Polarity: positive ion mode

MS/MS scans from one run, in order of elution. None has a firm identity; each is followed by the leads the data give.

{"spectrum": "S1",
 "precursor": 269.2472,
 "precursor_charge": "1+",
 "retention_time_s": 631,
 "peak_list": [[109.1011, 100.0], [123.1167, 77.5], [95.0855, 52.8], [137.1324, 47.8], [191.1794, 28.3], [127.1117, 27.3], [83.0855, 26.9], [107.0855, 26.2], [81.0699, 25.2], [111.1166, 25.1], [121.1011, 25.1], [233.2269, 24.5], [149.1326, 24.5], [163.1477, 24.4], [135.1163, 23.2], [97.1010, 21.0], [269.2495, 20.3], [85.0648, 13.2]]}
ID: C17H33O2+; most likely C17H32O2 as [M+H]+. No structure assigned.
Peaks:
- m/z 81.0699 C6H9+
- m/z 83.0855 C6H11+
- m/z 85.0648 C5H9O+
- m/z 95.0855 C7H11+
- m/z 97.1010 C7H13+
- m/z 107.0855 C8H11+
- m/z 109.1011 C8H13+
- m/z 111.1166 C8H15+
- m/z 121.1011 C9H13+
- m/z 123.1167 C9H15+
- m/z 127.1117 C8H15O+
- m/z 135.1163 C10H15+
- m/z 137.1324 C10H17+
- m/z 191.1794 C14H23+ (loss of C3H10O2)
- m/z 233.2269 C17H29+ (loss of 2 H2O)
- m/z 269.2495 precursor

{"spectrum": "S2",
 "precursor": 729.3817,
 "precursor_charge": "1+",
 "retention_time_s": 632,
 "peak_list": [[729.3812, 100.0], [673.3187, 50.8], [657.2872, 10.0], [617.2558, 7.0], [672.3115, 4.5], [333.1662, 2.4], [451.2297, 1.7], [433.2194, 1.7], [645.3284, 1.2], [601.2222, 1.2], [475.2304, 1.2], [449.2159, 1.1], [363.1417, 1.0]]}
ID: Ion formula probably C38H58NaO12+.
Peaks:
- m/z 333.1662 C17H26NaO5+
- m/z 617.2558 C30H42NaO12+
- m/z 657.2872 C33H46NaO12+ (loss of C5H12)
- m/z 673.3187 C34H50NaO12+ (loss of C4H8)
- m/z 729.3812 precursor

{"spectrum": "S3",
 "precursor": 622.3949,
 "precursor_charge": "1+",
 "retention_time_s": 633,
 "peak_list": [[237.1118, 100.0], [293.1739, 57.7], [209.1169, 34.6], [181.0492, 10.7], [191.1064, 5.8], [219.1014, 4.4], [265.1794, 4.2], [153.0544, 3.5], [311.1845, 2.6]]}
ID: Ion formula probably C34H56NO9+.
Peaks:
- m/z 181.0492 C9H9O4+
- m/z 191.1064 C12H15O2+
- m/z 209.1169 C12H17O3+
- m/z 219.1014 C13H15O3+
- m/z 237.1118 C13H17O4+
- m/z 265.1794 C16H25O3+
- m/z 293.1739 C17H25O4+

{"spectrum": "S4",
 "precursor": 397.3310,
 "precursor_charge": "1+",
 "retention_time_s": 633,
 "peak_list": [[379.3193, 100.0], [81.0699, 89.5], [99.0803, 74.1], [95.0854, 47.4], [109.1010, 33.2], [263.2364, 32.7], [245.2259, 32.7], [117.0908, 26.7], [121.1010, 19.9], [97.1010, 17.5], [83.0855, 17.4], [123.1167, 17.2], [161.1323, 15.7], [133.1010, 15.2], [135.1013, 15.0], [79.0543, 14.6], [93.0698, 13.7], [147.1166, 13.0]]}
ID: Probably MG 21:2, C24H44O4, as [M+H]+.
Peaks:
- m/z 79.0543 C6H7+
- m/z 81.0699 C6H9+
- m/z 83.0855 C6H11+
- m/z 93.0698 C7H9+
- m/z 95.0854 C7H11+
- m/z 97.1010 C7H13+
- m/z 99.0803 C6H11O+
- m/z 109.1010 C8H13+
- m/z 117.0908 C6H13O2+
- m/z 121.1010 C9H13+
- m/z 123.1167 C9H15+
- m/z 133.1010 C10H13+
- m/z 135.1013 C6H15O3+
- m/z 147.1166 C11H15+
- m/z 161.1323 C12H17+
- m/z 263.2364 C18H31O+
- m/z 379.3193 C24H43O3+ (loss of H2O)

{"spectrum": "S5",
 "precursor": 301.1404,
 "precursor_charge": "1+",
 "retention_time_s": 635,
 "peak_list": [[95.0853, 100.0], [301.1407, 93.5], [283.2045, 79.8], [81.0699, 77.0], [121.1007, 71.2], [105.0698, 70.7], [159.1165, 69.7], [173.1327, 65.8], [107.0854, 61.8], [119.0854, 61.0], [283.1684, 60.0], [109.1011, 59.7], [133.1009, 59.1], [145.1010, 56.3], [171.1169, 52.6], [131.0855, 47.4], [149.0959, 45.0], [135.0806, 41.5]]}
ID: C16H22NaO4+; most likely C16H22O4 as [M+Na]+. No structure assigned.
Peaks:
- m/z 81.0699 C6H9+
- m/z 95.0853 C7H11+
- m/z 105.0698 C8H9+
- m/z 107.0854 C8H11+
- m/z 109.1011 C8H13+
- m/z 119.0854 C9H11+
- m/z 121.1007 C9H13+
- m/z 131.0855 C10H11+
- m/z 133.1009 C10H13+
- m/z 135.0806 C9H11O+
- m/z 145.1010 C11H13+
- m/z 149.0959 C10H13O+
- m/z 159.1165 C12H15+
- m/z 171.1169 C13H15+
- m/z 173.1327 C13H17+
- m/z 301.1407 precursor

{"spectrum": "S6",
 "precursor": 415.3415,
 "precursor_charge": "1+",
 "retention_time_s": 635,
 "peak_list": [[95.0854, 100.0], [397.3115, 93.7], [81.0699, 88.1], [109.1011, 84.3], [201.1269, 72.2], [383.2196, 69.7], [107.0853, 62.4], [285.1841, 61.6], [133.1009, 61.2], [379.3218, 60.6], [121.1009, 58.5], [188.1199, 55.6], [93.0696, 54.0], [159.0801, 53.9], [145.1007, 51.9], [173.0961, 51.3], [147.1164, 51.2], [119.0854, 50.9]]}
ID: C24H47O5+; most likely C24H46O5 as [M+H]+. No structure assigned. Class: Fatty Acyls. A better scan would help confirm this.
Peaks:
- m/z 81.0699 C6H9+
- m/z 93.0696 C7H9+
- m/z 95.0854 C7H11+
- m/z 107.0853 C8H11+
- m/z 109.1011 C8H13+
- m/z 119.0854 C9H11+
- m/z 121.1009 C9H13+
- m/z 133.1009 C10H13+
- m/z 145.1007 C11H13+
- m/z 147.1164 C11H15+
- m/z 159.0801 C11H11O+
- m/z 173.0961 C12H13O+
- m/z 188.1199 C13H16O+•
- m/z 201.1269 C14H17O+
Candidates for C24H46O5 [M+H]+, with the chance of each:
- 0.32 2,2-bis(hydroxymethyl)butyl (Z)-12-hydroxyoctadec-9-enoate, CCCCCCC(O)CC=CCCCCCCCC(=O)OCC(CC)(CO)CO
- 0.68 other

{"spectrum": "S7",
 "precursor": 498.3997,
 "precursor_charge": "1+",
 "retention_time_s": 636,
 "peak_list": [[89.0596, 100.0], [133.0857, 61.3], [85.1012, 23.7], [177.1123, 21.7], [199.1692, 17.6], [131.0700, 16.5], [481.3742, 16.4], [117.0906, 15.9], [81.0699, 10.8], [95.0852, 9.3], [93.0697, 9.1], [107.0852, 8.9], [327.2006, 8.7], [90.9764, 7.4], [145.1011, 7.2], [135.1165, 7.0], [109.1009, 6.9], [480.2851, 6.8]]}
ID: Tentatively CCCCCCCCCCCOCCOCCOCCOCCOCCOCCOCCO or a related isomer (C25H52O8, [M+NH4]+). Class: Organooxygen compounds.
Peaks:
- m/z 81.0699 C6H9+
- m/z 85.1012 C6H13+
- m/z 89.0596 C4H9O2+
- m/z 93.0697 C7H9+
- m/z 95.0852 C7H11+
- m/z 107.0852 C8H11+
- m/z 109.1009 C8H13+
- m/z 117.0906 C6H13O2+
- m/z 131.0700 C6H11O3+
- m/z 133.0857 C6H13O3+
- m/z 135.1165 C10H15+
- m/z 145.1011 C11H13+
- m/z 177.1123 C8H17O4+
- m/z 199.1692 C12H23O2+
- m/z 327.2006 C14H31O8+
- m/z 481.3742 C25H53O8+ (loss of NH3)
Candidates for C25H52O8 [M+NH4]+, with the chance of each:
- 0.30 CCCCCCCCCCCOCCOCCOCCOCCOCCOCCOCCO
- 0.70 other

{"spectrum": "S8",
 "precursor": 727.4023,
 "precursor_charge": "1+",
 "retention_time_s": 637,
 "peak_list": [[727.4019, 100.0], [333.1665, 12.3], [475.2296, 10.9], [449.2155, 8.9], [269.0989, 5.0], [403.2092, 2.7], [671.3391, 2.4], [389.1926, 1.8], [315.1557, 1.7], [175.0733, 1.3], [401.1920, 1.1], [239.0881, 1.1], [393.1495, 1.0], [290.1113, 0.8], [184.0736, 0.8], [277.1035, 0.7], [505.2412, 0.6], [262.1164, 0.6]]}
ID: C39H60NaO11+; most likely C39H60O11 as [M+Na]+. No structure assigned.
Peaks:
- m/z 175.0733 C9H12NaO2+
- m/z 239.0881 C10H16NaO5+
- m/z 269.0989 C11H18NaO6+
- m/z 277.1035 C13H18NaO5+
- m/z 315.1557 C17H24NaO4+
- m/z 333.1665 C17H26NaO5+
- m/z 389.1926 C20H30NaO6+
- m/z 401.1920 C21H30NaO6+
- m/z 403.2092 C21H32NaO6+
- m/z 449.2155 C24H33O8+
- m/z 475.2296 C24H36NaO8+
- m/z 671.3391 C35H52NaO11+ (loss of C4H8)
- m/z 727.4019 precursor
